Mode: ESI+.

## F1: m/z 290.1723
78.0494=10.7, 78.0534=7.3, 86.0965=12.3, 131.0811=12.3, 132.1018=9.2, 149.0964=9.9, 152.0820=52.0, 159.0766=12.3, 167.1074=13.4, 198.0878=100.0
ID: Low-mass fragments fit 167.1074 C10H15O2+, 159.0766 C6H11N2O3+, 149.0964 C10H13O+, 132.1018 C6H14NO2+, 86.0965 C5H12N+. RT 43 s.

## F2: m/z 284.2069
53.9201=4.3, 66.9281=4.8, 70.0654=9.4, 89.0598=75.8 C4H9O2+ (C8H21NO4 lost), 118.8349=5.0, 133.0860=62.5 C6H13O3+ (C6H17NO3 lost), 151.0963=5.3 C6H15O4+ (C6H15NO2 lost), 155.0920=8.1, 177.1124=9.1, 239.1491=100.0 C10H23O6+ (C2H7N lost)
ID: Tentatively 3,6,9,12,15-Pentaoxaheptadecan-1-ol, CCOCCOCCOCCOCCOCCO (C12H26O6, [M+NH4]+). Class: Organooxygen compounds. Confidence 0.54. RT 50 s.
Ranked candidates for C12H26O6 [M+NH4]+: 3,6,9,12,15-Pentaoxaheptadecan-1-ol, CCOCCOCCOCCOCCOCCO (54%) | none of these (46%)

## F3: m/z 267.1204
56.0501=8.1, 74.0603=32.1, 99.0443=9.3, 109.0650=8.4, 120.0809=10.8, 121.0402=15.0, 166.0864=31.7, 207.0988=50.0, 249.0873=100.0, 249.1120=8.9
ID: Losses from the precursor: C2H4O2 to 207.0988. Low-mass fragments fit 120.0809 C8H10N+, 109.0650 C7H9O+, 99.0443 C5H7O2+, 74.0603 C3H8NO+. RT 53 s.

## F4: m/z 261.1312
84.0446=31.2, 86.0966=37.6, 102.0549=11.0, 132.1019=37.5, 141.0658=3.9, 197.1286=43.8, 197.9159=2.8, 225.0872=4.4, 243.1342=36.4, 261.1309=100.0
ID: Low-mass fragments fit 141.0658 C6H9N2O2+, 132.1019 C6H14NO2+, 102.0549 C4H8NO2+, 86.0966 C5H12N+, 84.0446 C4H6NO+. Commonly read as 86.0966 (leucine or isoleucine immonium), 84.0446 (glutamate or glutamine fragment), though other structures fit. RT 41 s.

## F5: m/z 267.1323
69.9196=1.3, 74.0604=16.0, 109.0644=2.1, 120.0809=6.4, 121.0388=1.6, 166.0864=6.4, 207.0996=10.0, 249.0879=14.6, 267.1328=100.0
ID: Low-mass fragments fit 166.0864 C9H12NO2+, 120.0809 C8H10N+, 74.0604 C3H8NO+. Commonly read as 120.0809 (phenylalanine immonium), though other structures fit. RT 51 s.

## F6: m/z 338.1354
56.0535=4.3, 70.9235=5.0, 78.0486=13.6, 78.0530=5.8, 108.0511=6.1, 150.0668=6.3 C7H8N3O+ (C8H12O5 lost), 206.0929=100.0 C10H12N3O2+ (C5H8O4 lost), 237.1219=6.1, 291.0769=7.6, 312.2092=21.2
ID: Ion formula probably C15H20N3O6+. A better scan would help confirm this. Confidence 0.82. RT 42 s.

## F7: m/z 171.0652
79.0545=33.4 C6H7+ (C2H4O4 lost), 97.0649=82.5 C6H9O+ (C2H2O3 lost), 107.0492=46.5 C7H7O+ (CH2O2 + H2O lost), 107.0856=30.3, 109.0648=67.6 C7H9O+ (CH2O3 lost), 111.0441=73.6 C6H7O2+ (C2H4O2 lost), 111.0806=53.2, 125.0598=100.0 C7H9O2+ (CH2O2 lost), 153.0548=49.0 C8H9O3+ (H2O lost), 171.0653=35.9 C8H11O4+ (precursor)
ID: C8H11O4+; most likely C8H10O4 as [M+H]+. No structure assigned. Confidence 0.77. RT 50 s.
Ranked candidates for C8H10O4 [M+H]+: 3,4-dihydroxyphenylglycol, OCC(O)c1ccc(O)c(O)c1 (7%) | 1,6-dihydroxy-2-methylcyclohexa-2,4-dienecarboxylic acid, CC1=CC=CC(O)C1(O)C(=O)O (3%) | none of these (90%)

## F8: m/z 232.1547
72.0812=80.0 C4H10N+ (C7H12O4 lost), 73.0846=48.3, 85.0286=100.0 C4H5O2+ (C7H17NO2 lost), 86.0966=74.3 C5H12N+ (C6H10O4 lost), 87.0998=49.0, 94.0652=29.4 C6H8N+ (C5H14O4 lost), 95.0604=26.6, 188.1184=73.8, 200.0820=27.8, 232.1537=34.4 C11H22NO4+ (precursor)
ID: Ion formula probably C11H22NO4+. Confidence 0.59. RT 42 s.
Ranked candidates for C11H22NO4 [M]+: CCOC(=O)CC(C[N+](C)(C)C)OC(C)=O (in silico) (9%) | none of these (91%)

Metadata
Source: Homo sapiens
Instrument: Q Exactive
Material: skin swab
Study: Pharm vs Control Skin study
Repository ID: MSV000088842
